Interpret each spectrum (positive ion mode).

Scan(spectrum_id="S1", precursor=359.2591, peaks=[(359.263, 41, "C23H35O3+ precursor"), (342.252, 20), (341.250, 100, "C23H33O2+ (loss of H2O)"), (341.204, 3), (337.206, 2), (324.239, 3), (323.238, 6, "C23H31O+ (loss of 2 H2O)"), (312.138, 2), (309.245, 4), (285.180, 2), (281.228, 10), (273.190, 2), (259.172, 2), (254.200, 7), (245.135, 2), (239.180, 6, "C18H23+"), (235.024, 2), (233.155, 4), (231.138, 6, "C15H19O2+"), (225.161, 2), (213.165, 13, "C16H21+"), (213.128, 6, "C15H17O+"), (199.151, 4), (187.148, 3), (185.138, 4), (171.119, 8), (170.110, 4), (167.075, 2), (159.118, 5, "C12H15+"), (157.100, 3), (143.087, 2), (131.084, 4), (121.101, 2), (109.099, 4), (107.084, 3), (93.069, 3)])
[M+H-2H2O]+ of C23H38O5; a weak lead is Norcholic acid, CC(CC(=O)O)C1CCC2C3C(O)CC4CC(O)CCC4(C)C3CC(O)C12C or something close to it. Confidence 0.65. Observed at 4.7 min.
Candidates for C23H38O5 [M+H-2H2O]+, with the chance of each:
  17% Norcholic acid, CC(CC(=O)O)C1CCC2C3C(O)CC4CC(O)CCC4(C)C3CC(O)C12C
  17% Noravicholic acid, CC(CC(=O)O)C1C(O)CC2C3C(O)CC4CC(O)CCC4(C)C3CCC21C
  4% CC(CCC(=O)O)C1CCC2C1C(O)CC1C2C(O)CC2CC(O)CCC21C
  62% not listed

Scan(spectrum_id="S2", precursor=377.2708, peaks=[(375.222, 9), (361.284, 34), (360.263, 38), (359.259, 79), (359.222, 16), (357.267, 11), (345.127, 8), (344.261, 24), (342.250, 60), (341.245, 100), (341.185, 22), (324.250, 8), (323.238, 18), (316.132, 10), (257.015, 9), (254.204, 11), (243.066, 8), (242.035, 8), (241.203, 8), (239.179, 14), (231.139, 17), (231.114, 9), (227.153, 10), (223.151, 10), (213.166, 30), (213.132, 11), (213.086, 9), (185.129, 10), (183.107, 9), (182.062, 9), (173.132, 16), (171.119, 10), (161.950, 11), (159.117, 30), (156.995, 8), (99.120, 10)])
Ion formula probably C23H37O4+. Observed at 4.8 min.

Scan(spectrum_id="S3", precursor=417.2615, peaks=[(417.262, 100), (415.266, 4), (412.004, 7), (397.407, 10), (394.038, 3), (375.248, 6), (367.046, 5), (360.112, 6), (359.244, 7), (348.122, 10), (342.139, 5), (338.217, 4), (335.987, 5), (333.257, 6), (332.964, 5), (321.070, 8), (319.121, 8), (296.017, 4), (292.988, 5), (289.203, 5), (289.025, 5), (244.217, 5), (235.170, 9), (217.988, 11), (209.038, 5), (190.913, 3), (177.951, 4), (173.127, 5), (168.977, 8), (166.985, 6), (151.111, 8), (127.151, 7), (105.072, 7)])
Ion formula probably C23H38NaO5+. This scan alone may not settle the call. Observed at 4.8 min.

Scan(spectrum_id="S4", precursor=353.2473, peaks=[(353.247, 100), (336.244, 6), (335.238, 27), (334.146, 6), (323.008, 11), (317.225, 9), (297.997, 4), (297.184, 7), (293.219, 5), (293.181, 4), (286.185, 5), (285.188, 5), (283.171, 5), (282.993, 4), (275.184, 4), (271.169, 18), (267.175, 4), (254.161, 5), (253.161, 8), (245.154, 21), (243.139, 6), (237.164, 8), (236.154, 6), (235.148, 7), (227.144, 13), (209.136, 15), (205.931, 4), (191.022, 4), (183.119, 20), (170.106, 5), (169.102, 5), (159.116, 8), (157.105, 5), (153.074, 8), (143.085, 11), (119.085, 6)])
Composition C24H33O2+; not identified further. This scan alone may not settle the call. Observed at 4.8 min.

Scan(spectrum_id="S5", precursor=389.2694, peaks=[(389.269, 90, "C24H37O4+ precursor"), (373.275, 5), (372.261, 19), (371.259, 52, "C24H35O3+ (loss of H2O)"), (355.262, 6), (354.250, 23), (353.247, 100, "C24H33O2+ (loss of 2 H2O)"), (336.237, 6), (335.240, 35), (317.225, 6), (311.229, 3), (307.242, 3), (271.171, 7, "C18H23O2+"), (257.149, 4), (246.158, 3), (245.151, 12), (243.141, 5), (241.158, 6, "C17H21O+"), (235.147, 6), (229.159, 4), (227.142, 3), (213.164, 4, "C16H21+"), (209.136, 5), (199.145, 5), (197.134, 5, "C15H17+"), (193.119, 5), (185.134, 6), (183.121, 4), (173.135, 5), (171.119, 4), (159.119, 5), (157.102, 4, "C12H13+"), (145.098, 4), (143.086, 6, "C11H11+"), (133.101, 5, "C10H13+"), (121.100, 4)])
Composition C24H37O4+; not identified further. This scan alone may not settle the call. Confidence 0.96. Observed at 4.8 min.
Candidates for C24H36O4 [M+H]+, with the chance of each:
  22% 3,12-Diketocholanic acid, CC(CCC(=O)O)C1CCC2C3CCC4CC(=O)CCC4(C)C3CC(=O)C12C
  3% 3beta-Hydroxy-11-oxo-5beta-chol-8-en-24-oic Acid, CC(CCC(=O)O)C1CCC2C3=C(C(=O)CC21C)C1(C)CCC(O)CC1CC3
  3% 9(11),(5beta)-Cholenic acid-3alpha-ol-12-one, CC(CCC(=O)O)C1CCC2C3CCC4CC(O)CCC4(C)C3=CC(=O)C12C
  3% CC(CCC(=O)O)C1CC(=O)C2=C3CCC4CC(O)CCC4(C)C3CCC21C
  69% not listed

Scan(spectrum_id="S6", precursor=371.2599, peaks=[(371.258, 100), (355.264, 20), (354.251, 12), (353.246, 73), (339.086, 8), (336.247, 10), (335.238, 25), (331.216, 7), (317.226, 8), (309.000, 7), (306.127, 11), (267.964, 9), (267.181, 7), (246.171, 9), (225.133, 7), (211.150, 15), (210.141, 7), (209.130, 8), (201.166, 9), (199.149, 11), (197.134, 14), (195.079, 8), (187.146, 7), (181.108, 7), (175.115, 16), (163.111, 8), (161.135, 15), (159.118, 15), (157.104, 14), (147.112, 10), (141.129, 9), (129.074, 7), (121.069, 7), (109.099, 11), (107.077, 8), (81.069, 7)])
Composition C24H35O3+; not identified further. Observed at 4.8 min.

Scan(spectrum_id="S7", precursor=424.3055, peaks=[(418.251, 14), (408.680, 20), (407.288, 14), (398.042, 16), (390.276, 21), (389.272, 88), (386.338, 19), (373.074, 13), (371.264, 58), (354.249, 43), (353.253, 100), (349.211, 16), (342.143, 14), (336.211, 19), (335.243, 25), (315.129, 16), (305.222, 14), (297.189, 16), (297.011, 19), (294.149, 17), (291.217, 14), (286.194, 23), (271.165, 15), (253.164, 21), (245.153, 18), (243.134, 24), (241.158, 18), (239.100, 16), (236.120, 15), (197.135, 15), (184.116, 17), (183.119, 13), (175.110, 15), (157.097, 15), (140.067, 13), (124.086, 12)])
Ion formula probably C24H42NO5+. This scan alone may not settle the call. Some main peaks are unassigned, so the spectrum may be mixed. Observed at 4.8 min.

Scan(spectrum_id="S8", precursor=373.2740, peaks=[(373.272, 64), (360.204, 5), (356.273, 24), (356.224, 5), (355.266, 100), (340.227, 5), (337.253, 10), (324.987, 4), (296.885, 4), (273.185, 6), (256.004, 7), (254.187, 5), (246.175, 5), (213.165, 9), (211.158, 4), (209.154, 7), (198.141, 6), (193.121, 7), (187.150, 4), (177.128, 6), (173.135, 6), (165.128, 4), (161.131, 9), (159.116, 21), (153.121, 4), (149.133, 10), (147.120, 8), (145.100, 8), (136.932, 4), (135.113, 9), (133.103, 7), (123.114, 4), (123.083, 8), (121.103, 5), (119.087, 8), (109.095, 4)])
Fragments with one fitting formula: 149.133 C11H17+, 135.113 C5H15N2O2+. Formula: undetermined. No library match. Observed at 4.9 min.

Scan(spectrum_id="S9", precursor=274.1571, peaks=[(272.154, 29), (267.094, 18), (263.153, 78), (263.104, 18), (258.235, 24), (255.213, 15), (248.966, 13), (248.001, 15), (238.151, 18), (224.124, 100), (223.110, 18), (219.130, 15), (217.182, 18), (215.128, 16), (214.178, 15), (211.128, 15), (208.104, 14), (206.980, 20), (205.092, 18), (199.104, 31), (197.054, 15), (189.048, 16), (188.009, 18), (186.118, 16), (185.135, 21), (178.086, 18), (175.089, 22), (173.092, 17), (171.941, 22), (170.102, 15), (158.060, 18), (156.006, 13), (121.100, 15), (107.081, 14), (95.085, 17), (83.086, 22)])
Fragments with one fitting formula: 83.086 C6H11+. Formula: undetermined. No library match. Observed at 4.9 min.

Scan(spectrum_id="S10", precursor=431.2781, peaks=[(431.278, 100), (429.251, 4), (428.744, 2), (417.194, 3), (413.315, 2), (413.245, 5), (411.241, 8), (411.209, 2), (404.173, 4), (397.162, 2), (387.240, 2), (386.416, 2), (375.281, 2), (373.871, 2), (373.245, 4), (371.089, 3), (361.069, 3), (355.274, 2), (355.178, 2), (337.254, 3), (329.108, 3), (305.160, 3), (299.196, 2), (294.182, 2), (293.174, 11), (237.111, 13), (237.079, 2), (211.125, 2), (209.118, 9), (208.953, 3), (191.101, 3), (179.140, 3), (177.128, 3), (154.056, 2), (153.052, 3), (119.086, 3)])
Ion formula probably C24H40NaO5+. Observed at 4.9 min.

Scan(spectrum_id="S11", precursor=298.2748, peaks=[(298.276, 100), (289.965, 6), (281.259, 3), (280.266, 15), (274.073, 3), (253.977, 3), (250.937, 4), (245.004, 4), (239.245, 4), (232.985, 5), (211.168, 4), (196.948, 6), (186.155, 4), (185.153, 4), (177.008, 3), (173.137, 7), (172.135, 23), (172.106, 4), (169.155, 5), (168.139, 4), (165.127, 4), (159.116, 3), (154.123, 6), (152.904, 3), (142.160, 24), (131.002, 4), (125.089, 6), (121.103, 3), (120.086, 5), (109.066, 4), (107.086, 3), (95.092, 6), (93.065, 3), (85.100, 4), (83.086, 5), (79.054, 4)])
Composition C18H36NO2+; not identified further. Observed at 5.0 min.

Scan(spectrum_id="S12", precursor=348.2020, peaks=[(331.183, 9), (318.013, 8), (313.216, 8), (305.168, 8), (304.937, 13), (302.957, 11), (295.006, 11), (291.072, 7), (288.934, 10), (283.025, 15), (276.996, 9), (272.938, 7), (268.033, 5), (264.116, 8), (259.027, 8), (248.013, 10), (239.233, 9), (228.017, 8), (201.010, 10), (178.026, 8), (169.004, 7), (164.084, 11, "C10H12O2+•"), (154.944, 6), (114.066, 8), (113.061, 100, "C6H9O2+"), (113.040, 8), (97.060, 11), (80.946, 9)])
Ion formula probably C16H30NO7+. Confidence 0.56. Observed at 5.1 min.
Candidates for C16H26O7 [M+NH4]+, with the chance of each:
  44% Tetraethylene glycol dimethacrylate, C=C(C)C(=O)OCCOCCOCCOCCOC(=O)C(=C)C
  56% not listed

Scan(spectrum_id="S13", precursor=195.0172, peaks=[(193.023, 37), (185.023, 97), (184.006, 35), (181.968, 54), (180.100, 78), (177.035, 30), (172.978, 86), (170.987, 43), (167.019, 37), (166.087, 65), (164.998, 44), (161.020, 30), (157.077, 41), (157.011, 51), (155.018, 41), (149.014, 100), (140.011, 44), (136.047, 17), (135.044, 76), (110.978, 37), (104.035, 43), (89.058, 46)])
Fragments with one fitting formula: 104.035 C3H6NO3+. Formula: undetermined. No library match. Observed at 5.1 min.

Scan(spectrum_id="S14", precursor=391.2853, peaks=[(374.283, 10), (373.276, 34), (356.265, 24), (355.263, 100, "C24H35O2+ (loss of 2 H2O)"), (352.927, 3), (337.254, 7, "C24H33O+ (loss of 3 H2O)"), (277.194, 6), (273.187, 3), (261.183, 3), (247.170, 4), (245.148, 4), (239.183, 5), (237.157, 4), (228.146, 4), (227.181, 4), (227.146, 3), (213.163, 10, "C16H21+"), (199.147, 8), (197.135, 3), (189.119, 3), (187.152, 3), (186.140, 3), (185.133, 7, "C14H17+"), (175.113, 4, "C12H15O+"), (171.120, 4), (161.137, 8), (149.024, 4), (147.119, 4), (145.109, 3), (143.086, 4), (135.116, 9), (133.102, 3), (133.049, 3), (131.087, 4), (105.069, 4), (83.087, 4)])
Composition C24H39O4+; not identified further. This scan alone may not settle the call. Confidence 0.97. Observed at 5.3 min.

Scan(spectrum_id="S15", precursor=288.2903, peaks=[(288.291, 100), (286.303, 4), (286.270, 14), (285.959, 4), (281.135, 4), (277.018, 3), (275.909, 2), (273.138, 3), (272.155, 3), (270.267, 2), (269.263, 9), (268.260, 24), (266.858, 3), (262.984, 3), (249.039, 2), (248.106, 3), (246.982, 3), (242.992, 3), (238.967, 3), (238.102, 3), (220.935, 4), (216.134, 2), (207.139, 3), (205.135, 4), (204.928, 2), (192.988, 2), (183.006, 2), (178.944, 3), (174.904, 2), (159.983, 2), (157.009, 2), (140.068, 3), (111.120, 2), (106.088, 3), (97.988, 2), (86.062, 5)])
Ion formula probably C17H38NO2+. Observed at 5.7 min.

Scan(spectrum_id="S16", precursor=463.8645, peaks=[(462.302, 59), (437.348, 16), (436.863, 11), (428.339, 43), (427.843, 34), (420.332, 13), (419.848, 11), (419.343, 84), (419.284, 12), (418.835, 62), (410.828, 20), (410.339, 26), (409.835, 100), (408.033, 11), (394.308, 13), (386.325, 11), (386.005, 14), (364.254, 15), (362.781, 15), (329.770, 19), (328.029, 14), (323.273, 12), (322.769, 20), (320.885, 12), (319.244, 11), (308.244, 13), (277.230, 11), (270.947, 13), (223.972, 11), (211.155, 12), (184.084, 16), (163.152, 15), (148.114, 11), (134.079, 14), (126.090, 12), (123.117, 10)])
Losses from the precursor: 2 H2O to 427.843. Fragments with one fitting formula: 123.117 C9H15+. Formula: undetermined. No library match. Observed at 5.8 min.

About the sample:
Source: Mus musculus
Instrument: maXis
Study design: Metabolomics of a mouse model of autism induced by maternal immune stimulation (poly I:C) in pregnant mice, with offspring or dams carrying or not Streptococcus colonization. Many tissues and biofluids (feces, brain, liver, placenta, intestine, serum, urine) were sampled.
Sample metadata: material: small intestine
Title: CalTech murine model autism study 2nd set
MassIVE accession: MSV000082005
